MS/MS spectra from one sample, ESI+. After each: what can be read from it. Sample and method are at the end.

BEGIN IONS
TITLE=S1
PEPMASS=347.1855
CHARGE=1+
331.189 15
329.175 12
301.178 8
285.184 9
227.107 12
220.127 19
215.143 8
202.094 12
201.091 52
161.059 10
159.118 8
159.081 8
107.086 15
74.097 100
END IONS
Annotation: Neutral losses: H2O to 329.175. Fragments: 329.175 C20H25O4+, 201.091 C13H13O2+, 107.086 C8H11+. The ion is C20H27O5+. Much of the strong signal is not assigned to this ion. Retention 4.8 min.

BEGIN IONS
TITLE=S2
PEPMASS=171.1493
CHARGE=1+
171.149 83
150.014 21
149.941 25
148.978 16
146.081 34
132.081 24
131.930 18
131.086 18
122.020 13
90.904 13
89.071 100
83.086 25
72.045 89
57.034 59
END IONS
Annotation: Fragments: 89.071 C3H9N2O+, 83.086 C6H11+, 72.045 C3H6NO+, 57.034 C3H5O+. Likely formula C9H18N2O ([M+H]+, ion C9H19N2O+). Retention 4.6 min.

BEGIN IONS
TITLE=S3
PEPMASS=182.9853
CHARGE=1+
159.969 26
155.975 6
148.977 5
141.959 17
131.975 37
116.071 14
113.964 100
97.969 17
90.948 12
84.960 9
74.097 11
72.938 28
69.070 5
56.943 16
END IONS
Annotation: Likely inorganic or metal-containing ion. Retention 4.6 min.

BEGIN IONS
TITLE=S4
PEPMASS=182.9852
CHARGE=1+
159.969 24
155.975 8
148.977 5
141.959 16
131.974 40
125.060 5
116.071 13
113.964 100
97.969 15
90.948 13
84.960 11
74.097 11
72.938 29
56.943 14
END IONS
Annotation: Likely inorganic or metal-containing ion. Retention 4.5 min.

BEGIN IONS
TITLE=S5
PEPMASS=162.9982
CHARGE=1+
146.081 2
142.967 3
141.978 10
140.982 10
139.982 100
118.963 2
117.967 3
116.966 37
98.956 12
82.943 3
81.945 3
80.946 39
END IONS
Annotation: Likely inorganic or metal-containing ion. Retention 4.7 min.

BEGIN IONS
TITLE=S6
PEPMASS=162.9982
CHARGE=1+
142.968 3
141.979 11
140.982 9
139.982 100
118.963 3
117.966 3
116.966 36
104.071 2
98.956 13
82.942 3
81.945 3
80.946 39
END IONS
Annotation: Likely inorganic or metal-containing ion. Retention 4.8 min.

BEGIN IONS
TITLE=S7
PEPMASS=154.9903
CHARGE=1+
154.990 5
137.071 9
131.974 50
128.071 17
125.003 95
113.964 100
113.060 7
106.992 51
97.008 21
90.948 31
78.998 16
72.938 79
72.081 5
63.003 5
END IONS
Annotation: Probably not a sample metabolite as such: iron adduct ion, FeC4H7N2O+. Retention 4.4 min.

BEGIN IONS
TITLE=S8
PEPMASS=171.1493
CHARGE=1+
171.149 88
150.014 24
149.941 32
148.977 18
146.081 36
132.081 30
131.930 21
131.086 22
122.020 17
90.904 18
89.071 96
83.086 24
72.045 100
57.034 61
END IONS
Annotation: Likely formula C9H18N2O ([M+H]+, ion C9H19N2O+). Retention 4.5 min.

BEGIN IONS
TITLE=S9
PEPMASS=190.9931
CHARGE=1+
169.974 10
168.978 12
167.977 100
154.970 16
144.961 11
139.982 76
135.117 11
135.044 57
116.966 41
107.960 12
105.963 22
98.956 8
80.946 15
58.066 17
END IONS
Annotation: Likely inorganic or metal-containing ion. Retention 4.7 min.

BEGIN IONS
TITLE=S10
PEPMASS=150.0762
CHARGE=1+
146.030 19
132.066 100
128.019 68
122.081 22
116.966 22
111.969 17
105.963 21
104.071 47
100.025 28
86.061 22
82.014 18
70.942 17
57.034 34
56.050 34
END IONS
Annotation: Neutral losses: H2O to 132.066, CO to 122.081, CH2O2 to 104.071, CH2O2 + H2O to 86.061. Fragments: 132.066 C5H10NO3+, 104.071 C4H10NO2+. Likely formula C5H11NO4 ([M+H]+, ion C5H12NO4+). Retention 4.7 min.

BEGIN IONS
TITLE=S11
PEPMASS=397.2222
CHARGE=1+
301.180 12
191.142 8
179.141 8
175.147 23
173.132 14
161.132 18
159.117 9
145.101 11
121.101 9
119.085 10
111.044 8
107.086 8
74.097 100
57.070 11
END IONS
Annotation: Best ion formula, uncertain: C21H33O7+. A better scan would help confirm this. Much of the strong signal is not assigned to this ion. Retention 4.5 min.

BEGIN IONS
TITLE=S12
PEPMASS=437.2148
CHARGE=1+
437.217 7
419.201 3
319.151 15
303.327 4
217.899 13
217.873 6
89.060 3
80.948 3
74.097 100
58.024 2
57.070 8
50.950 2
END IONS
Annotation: The ion is C21H34NaO8+. A better scan would help confirm this. Much of the strong signal is not assigned to this ion. Retention 4.8 min.

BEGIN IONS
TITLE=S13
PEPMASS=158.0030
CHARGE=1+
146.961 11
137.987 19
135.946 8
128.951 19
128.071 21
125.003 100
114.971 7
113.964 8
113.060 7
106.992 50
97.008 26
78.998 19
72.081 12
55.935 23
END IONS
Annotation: No confident formula. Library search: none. Retention 4.6 min.

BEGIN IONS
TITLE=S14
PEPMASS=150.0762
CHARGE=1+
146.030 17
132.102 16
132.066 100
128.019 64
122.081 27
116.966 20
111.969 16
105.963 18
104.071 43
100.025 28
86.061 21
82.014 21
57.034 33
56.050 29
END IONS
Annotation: Neutral losses: H2O to 132.066, CO to 122.081, CH2O2 to 104.071, CH2O2 + H2O to 86.061. Main product ions: 132.066 C5H10NO3+, 104.071 C4H10NO2+, 57.034 C3H5O+, 56.050 C3H6N+. Likely formula C5H11NO4 ([M+H]+, ion C5H12NO4+). Retention 4.8 min.

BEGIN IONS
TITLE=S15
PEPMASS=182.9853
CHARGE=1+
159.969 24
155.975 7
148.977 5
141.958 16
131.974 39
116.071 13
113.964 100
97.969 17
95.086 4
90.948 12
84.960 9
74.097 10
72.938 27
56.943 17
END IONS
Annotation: Likely inorganic or metal-containing ion. Retention 4.7 min.

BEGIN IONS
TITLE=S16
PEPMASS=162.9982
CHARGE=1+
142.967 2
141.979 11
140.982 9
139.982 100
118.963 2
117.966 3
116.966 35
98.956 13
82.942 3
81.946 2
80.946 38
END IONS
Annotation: Likely inorganic or metal-containing ion. Retention 4.6 min.

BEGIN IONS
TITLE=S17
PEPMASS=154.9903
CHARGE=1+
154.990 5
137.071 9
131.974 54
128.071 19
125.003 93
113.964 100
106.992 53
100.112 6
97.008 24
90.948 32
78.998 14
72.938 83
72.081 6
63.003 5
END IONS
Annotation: Probably not a sample metabolite as such: iron adduct ion, FeC4H7N2O+. Retention 4.7 min.

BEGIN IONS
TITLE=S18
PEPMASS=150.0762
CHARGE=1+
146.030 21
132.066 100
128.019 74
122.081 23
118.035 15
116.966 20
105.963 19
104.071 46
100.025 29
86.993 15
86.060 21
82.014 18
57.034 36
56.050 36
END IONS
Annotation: Neutral losses: H2O to 132.066, CO to 122.081, CH2O2 to 104.071, CH2O2 + H2O to 86.060. Fragment formulas: 132.066 C5H10NO3+, 104.071 C4H10NO2+, 56.050 C3H6N+. Likely formula C5H11NO4 ([M+H]+, ion C5H12NO4+). Much of the strong signal is not assigned to this ion. Retention 4.5 min.

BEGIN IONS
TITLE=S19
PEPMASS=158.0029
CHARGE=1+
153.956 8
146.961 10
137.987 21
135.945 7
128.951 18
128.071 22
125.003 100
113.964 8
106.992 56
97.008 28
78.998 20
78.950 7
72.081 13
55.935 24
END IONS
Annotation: No confident formula. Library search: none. Retention 4.8 min.

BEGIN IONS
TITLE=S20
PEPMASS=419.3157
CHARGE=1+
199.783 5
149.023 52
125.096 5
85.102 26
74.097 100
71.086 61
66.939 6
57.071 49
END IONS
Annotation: Peaks explained: 149.023 C8H5O3+, 71.086 C5H11+. The ion is C26H43O4+. Likely class: Benzene and substituted derivatives. Retention 4.6 min.

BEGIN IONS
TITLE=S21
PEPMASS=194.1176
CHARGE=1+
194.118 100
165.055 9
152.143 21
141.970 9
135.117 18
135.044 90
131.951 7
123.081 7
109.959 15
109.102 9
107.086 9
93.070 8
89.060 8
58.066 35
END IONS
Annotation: Neutral losses: C3H9N to 135.044. Fragment formulas: 135.044 C8H7O2+, 58.066 C3H8N+. Likely formula C11H15NO2 ([M+H]+, ion C11H16NO2+). Retention 4.5 min.

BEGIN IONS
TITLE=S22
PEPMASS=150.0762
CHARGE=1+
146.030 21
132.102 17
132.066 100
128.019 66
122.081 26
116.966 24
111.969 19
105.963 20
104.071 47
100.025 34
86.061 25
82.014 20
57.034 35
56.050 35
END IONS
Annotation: Neutral losses: H2O to 132.066, CO to 122.081, CH2O2 to 104.071, CH2O2 + H2O to 86.061. Likely formula C5H11NO4 ([M+H]+, ion C5H12NO4+). Retention 4.6 min.

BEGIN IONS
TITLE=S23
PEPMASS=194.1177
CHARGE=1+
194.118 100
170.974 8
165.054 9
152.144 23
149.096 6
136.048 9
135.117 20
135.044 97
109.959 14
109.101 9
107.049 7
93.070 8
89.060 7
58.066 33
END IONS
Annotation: Neutral losses: C3H9N to 135.044. Main product ions: 135.117 C10H15+, 135.044 C8H7O2+, 58.066 C3H8N+. Likely formula C11H15NO2 ([M+H]+, ion C11H16NO2+). Retention 4.4 min.

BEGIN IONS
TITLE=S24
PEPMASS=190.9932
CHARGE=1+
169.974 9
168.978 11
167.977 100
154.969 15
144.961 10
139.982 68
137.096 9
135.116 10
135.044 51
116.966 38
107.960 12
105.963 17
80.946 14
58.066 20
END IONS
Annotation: Likely inorganic or metal-containing ion. Retention 4.6 min.

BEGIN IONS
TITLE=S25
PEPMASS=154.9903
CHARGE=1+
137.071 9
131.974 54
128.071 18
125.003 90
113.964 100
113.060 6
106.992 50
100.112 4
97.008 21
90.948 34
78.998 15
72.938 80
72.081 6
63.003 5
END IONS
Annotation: Probably not a sample metabolite as such: iron adduct ion, FeC4H7N2O+. Retention 4.5 min.

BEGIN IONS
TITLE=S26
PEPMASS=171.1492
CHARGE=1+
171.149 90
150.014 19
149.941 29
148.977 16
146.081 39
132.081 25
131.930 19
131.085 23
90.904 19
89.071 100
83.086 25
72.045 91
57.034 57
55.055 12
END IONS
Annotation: Assigned ions: 89.071 C3H9N2O+, 72.045 C3H6NO+, 57.034 C3H5O+. Likely formula C9H18N2O ([M+H]+, ion C9H19N2O+). Retention 4.7 min.

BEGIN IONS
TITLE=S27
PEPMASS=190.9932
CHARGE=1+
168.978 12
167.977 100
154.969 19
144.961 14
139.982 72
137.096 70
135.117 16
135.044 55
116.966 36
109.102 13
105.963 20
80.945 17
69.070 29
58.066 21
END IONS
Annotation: Likely inorganic or metal-containing ion. Retention 4.5 min.

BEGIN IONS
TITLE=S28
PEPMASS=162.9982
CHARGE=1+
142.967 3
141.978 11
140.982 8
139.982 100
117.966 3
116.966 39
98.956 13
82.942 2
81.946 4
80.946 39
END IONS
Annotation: Likely inorganic or metal-containing ion. Retention 4.4 min.

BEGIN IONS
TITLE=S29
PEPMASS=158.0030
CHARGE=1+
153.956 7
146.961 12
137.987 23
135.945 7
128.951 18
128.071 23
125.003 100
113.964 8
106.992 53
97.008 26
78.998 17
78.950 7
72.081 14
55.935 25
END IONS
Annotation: No confident formula. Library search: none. Retention 4.5 min.

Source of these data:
Source given for the study: environmental samples
Instrument: Q Exactive HF
Study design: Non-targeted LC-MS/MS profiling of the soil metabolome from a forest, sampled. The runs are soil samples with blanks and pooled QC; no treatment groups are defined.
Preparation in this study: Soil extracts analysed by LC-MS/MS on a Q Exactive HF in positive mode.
Material: forest soil
Setting: forest
Method: positive mode LC-MS/MS, Q Exactive HF
Title: Tuebingen Forest Soil Meta-Metabolome
Tags: Soil, Meta-Metabolome
Repository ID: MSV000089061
